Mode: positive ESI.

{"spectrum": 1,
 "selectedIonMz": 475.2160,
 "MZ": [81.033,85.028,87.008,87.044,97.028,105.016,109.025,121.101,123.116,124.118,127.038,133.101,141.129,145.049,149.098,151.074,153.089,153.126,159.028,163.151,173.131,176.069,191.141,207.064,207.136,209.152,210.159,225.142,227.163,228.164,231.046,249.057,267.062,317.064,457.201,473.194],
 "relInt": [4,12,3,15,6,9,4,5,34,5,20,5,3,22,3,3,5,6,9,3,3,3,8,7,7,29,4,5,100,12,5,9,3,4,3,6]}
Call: C22H35O11+; most likely C22H34O11 as [M+H]+. No structure assigned. (p = 0.87). tR 162 s.
Peaks:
  81.033 = C5H5O+
  85.028 = C4H5O2+
  87.044 = C4H7O2+
  97.028 = C5H5O2+
  105.016 = C3H5O4+
  121.101 = C9H13+
  123.116 = C9H15+
  127.038 = C6H7O3+
  133.101 = C10H13+
  145.049 = C6H9O4+
  153.089 = C9H13O2+
  153.126 = C10H17O+
  159.028 = C6H7O5+
  191.141 = C13H19O+
  207.064 = C11H11O4+
  207.136 = C13H19O2+
  209.152 = C13H21O2+
  227.163 = C13H23O3+
  231.046 = C9H11O7+
  249.057 = C9H13O8+

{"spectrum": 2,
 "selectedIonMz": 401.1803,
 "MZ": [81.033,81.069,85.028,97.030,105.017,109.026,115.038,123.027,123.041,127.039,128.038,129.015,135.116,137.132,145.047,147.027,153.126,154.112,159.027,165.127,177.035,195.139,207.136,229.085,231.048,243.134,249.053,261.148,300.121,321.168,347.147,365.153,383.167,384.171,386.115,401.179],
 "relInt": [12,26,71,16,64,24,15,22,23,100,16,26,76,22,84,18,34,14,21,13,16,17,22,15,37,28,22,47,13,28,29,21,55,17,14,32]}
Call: C19H29O9+; most likely C19H28O9 as [M+H]+. No structure assigned. (p = 0.77). tR 154 s.
Peaks:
  81.033 = C5H5O+
  81.069 = C6H9+
  85.028 = C4H5O2+
  105.017 = C3H5O4+
  109.026 = C6H5O2+
  115.038 = C5H7O3+
  123.027 = C3H7O5+
  127.039 = C6H7O3+
  135.116 = C10H15+
  137.132 = C10H17+
  145.047 = C6H9O4+
  147.027 = C5H7O5+
  153.126 = C10H17O+
  159.027 = C6H7O5+
  165.127 = C11H17O+
  207.136 = C13H19O2+
  231.048 = C9H11O7+
  243.134 = C16H19O2+
  261.148 = C16H21O3+
  321.168 = C18H25O5+
  347.147 = C19H23O6+
  365.153 = C19H25O7+
  383.167 = C19H27O8+
  401.179 = precursor

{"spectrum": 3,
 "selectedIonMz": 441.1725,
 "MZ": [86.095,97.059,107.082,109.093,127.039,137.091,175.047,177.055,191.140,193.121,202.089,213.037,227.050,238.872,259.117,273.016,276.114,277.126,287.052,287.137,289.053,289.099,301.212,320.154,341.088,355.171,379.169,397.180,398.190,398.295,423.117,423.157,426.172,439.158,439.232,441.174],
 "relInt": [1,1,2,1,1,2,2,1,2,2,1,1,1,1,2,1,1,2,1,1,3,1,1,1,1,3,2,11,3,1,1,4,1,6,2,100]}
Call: Best ion formula, uncertain: C19H30NaO10+. (p = 0.58). tR 155 s.
Peaks:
  127.039 = C6H7O3+
  137.091 = C7H14NaO+
  177.055 = C10H9O3+
  193.121 = C12H17O2+
  227.050 = C8H12NaO6+
  259.117 = C12H19O6+
  355.171 = C16H28NaO7+
  379.169 = C18H28NaO7+
  397.180 = C18H30NaO8+
  423.157 = C19H28NaO9+
  441.174 = precursor

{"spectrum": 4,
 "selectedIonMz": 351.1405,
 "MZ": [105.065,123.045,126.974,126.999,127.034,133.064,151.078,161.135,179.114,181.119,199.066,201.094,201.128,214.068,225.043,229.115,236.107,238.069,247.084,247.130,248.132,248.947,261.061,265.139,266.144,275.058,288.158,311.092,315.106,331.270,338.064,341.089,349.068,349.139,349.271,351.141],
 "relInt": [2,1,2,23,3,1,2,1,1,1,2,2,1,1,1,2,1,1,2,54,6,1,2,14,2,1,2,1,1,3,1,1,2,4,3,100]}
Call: C16H24NaO7+; most likely C16H24O7 as [M+Na]+. No structure assigned. This scan alone may not settle the call. (p = 0.90). tR 156 s.
Peaks:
  126.999 = C3H4NaO4+
  127.034 = C4H8NaO3+
  265.139 = C13H22NaO4+

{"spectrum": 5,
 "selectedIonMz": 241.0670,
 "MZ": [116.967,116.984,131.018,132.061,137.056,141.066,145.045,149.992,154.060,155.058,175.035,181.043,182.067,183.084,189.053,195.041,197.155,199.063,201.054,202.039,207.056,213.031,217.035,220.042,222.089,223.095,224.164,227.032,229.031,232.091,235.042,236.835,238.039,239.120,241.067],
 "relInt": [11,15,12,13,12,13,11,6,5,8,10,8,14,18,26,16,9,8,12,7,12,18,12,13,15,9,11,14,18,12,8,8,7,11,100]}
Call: Best ion formula, uncertain: C9H14NaO6+. This scan alone may not settle the call. Some main peaks are unassigned, so the spectrum may be mixed. tR 151 s.

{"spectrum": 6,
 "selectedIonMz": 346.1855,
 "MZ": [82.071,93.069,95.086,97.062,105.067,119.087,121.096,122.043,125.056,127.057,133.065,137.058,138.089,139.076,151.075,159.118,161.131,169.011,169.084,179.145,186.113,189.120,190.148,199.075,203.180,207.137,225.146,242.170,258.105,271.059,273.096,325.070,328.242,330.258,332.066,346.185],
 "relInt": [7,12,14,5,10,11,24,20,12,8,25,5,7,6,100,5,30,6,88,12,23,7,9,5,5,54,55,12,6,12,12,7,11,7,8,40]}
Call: Best ion formula, uncertain: C16H28NO7+. (p = 0.80). tR 159 s.
Peaks:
  93.069 = C7H9+
  95.086 = C7H11+
  122.043 = C3H8NO4+
  133.065 = C9H9O+
  137.058 = C8H9O2+
  138.089 = C8H12NO+
  139.076 = C8H11O2+
  151.075 = C9H11O2+
  161.131 = C12H17+
  169.011 = C7H5O5+
  169.084 = C9H13O3+
  199.075 = C13H11O2+
  203.180 = C15H23+
  207.137 = C13H19O2+
  225.146 = C13H21O3+
  273.096 = C12H17O7+
  346.185 = precursor

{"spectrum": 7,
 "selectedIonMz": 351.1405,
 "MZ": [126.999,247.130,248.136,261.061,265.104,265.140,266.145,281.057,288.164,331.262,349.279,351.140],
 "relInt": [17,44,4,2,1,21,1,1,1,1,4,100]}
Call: C16H24NaO7+; most likely C16H24O7 as [M+Na]+. No structure assigned. (p = 0.87). tR 157 s.
Peaks:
  126.999 = C3H4NaO4+
  265.140 = C13H22NaO4+
  351.140 = precursor

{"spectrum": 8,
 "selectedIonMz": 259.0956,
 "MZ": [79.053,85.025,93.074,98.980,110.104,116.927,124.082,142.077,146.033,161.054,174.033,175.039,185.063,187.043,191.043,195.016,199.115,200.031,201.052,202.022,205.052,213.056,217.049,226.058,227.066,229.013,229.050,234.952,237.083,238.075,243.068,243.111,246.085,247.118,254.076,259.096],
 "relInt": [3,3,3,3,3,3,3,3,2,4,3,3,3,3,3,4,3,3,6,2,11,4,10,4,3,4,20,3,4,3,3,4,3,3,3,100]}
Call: Composition C15H15O4+; not identified further. tR 154 s.

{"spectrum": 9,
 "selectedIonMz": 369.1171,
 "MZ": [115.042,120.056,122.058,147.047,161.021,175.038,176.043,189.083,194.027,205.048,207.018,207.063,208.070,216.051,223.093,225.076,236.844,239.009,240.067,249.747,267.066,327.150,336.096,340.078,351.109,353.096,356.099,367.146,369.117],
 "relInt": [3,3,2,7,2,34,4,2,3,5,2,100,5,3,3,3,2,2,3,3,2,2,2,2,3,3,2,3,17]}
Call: Tentatively COc1cc(C=CC(=O)OC2C(CO)OC(O)C(O)C2O)cc(OC)c1O or a related isomer (C17H22O10, [M+H-H2O]+). (p = 0.50). tR 150 s.
Peaks:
  175.038 = C10H7O3+
  205.048 = C11H9O4+
  207.063 = C11H11O4+
  369.117 = precursor

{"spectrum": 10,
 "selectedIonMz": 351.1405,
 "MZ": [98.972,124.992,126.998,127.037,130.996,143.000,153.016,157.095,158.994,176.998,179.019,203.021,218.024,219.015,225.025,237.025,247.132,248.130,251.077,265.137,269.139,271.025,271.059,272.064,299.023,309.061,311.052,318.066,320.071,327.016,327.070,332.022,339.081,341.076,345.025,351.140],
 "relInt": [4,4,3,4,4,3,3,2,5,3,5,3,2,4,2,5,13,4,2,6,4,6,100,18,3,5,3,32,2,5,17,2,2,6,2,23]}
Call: Best ion formula, uncertain: C16H24NaO7+. tR 160 s.

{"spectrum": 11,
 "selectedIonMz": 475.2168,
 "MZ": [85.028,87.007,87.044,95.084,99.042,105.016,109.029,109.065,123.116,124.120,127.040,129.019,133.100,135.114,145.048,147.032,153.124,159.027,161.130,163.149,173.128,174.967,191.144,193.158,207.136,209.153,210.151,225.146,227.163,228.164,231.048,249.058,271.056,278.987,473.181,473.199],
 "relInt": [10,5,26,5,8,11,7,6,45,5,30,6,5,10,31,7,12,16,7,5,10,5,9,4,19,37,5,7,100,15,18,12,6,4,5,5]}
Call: C22H35O11+; most likely C22H34O11 as [M+H]+. No structure assigned. (p = 0.85). tR 161 s.
Peaks:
  85.028 = C4H5O2+
  87.007 = C3H3O3+
  87.044 = C4H7O2+
  95.084 = C7H11+
  99.042 = C5H7O2+
  109.029 = C6H5O2+
  109.065 = C7H9O+
  123.116 = C9H15+
  127.040 = C6H7O3+
  133.100 = C10H13+
  145.048 = C6H9O4+
  159.027 = C6H7O5+
  161.130 = C12H17+
  163.149 = C12H19+
  191.144 = C13H19O+
  193.158 = C13H21O+
  207.136 = C13H19O2+
  209.153 = C13H21O2+
  225.146 = C13H21O3+
  227.163 = C13H23O3+
  231.048 = C9H11O7+
  249.058 = C9H13O8+

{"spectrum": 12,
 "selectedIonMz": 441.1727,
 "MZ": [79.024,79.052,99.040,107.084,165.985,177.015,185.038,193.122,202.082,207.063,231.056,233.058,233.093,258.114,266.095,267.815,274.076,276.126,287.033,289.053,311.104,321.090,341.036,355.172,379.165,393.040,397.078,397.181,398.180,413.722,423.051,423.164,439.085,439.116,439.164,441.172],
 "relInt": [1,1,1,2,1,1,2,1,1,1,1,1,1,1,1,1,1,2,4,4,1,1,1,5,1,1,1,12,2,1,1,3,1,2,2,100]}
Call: Best ion formula, uncertain: C19H30NaO10+. This scan alone may not settle the call. (p = 0.72). tR 154 s.
Peaks:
  99.040 = C3H8NaO2+
  107.084 = C8H11+
  177.015 = C7H6NaO4+
  193.122 = C12H17O2+
  233.058 = C16H9O2+
  287.033 = C9H12NaO9+
  321.090 = C14H18NaO7+
  397.181 = C18H30NaO8+
  423.164 = C19H28NaO9+
  441.172 = precursor

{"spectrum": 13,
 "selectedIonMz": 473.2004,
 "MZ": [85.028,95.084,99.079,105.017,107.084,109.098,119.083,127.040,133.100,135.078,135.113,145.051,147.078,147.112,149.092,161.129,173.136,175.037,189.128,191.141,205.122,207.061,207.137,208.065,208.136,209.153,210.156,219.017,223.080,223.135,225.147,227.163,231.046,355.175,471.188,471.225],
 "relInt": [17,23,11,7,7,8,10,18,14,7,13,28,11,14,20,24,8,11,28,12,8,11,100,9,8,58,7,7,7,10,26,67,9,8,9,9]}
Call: Best ion formula, uncertain: C22H33O11+. (p = 0.81). tR 152 s.
Peaks:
  85.028 = C4H5O2+
  95.084 = C7H11+
  99.079 = C6H11O+
  105.017 = C3H5O4+
  107.084 = C8H11+
  127.040 = C6H7O3+
  133.100 = C10H13+
  135.078 = C9H11O+
  175.037 = C10H7O3+
  189.128 = C13H17O+
  191.141 = C13H19O+
  205.122 = C13H17O2+
  207.137 = C13H19O2+
  209.153 = C13H21O2+
  223.080 = C8H15O7+
  225.147 = C13H21O3+
  227.163 = C13H23O3+
  355.175 = C18H27O7+

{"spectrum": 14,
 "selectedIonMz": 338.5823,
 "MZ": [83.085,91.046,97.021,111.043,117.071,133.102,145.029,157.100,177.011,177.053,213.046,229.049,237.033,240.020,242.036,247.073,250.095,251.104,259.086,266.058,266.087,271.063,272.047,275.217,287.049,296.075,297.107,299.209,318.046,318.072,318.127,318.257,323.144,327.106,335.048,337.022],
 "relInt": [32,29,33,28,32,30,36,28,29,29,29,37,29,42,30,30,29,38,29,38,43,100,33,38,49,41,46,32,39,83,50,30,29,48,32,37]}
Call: By mass alone: 83.085 C6H11+. tR 162 s.

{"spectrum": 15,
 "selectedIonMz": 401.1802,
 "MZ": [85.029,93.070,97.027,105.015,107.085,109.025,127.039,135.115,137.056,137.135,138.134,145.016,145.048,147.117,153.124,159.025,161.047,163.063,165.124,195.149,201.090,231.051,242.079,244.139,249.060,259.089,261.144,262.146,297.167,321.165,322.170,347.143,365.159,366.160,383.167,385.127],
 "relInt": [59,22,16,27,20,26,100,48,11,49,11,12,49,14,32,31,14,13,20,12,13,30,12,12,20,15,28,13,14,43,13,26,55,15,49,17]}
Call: Best ion formula, uncertain: C19H29O9+. (p = 0.74). tR 155 s.
Peaks:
  85.029 = C4H5O2+
  93.070 = C7H9+
  97.027 = C5H5O2+
  107.085 = C8H11+
  127.039 = C6H7O3+
  135.115 = C10H15+
  145.048 = C6H9O4+
  147.117 = C11H15+
  201.090 = C13H13O2+
  231.051 = C9H11O7+
  249.060 = C9H13O8+
  261.144 = C16H21O3+
  297.167 = C16H25O5+
  321.165 = C18H25O5+
  347.143 = C19H23O6+
  365.159 = C19H25O7+
  383.167 = C19H27O8+

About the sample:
Species: Citrus sinensis
MS platform: maXis 4G
Preparation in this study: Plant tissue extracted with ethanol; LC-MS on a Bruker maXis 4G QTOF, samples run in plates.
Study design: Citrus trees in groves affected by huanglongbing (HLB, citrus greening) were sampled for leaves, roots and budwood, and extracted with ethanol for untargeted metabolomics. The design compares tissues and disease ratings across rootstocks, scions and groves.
Genotype: rootstock: Swingle
Material: Budwood
Strain: Valencia
Hlb disease rating: 5
Title: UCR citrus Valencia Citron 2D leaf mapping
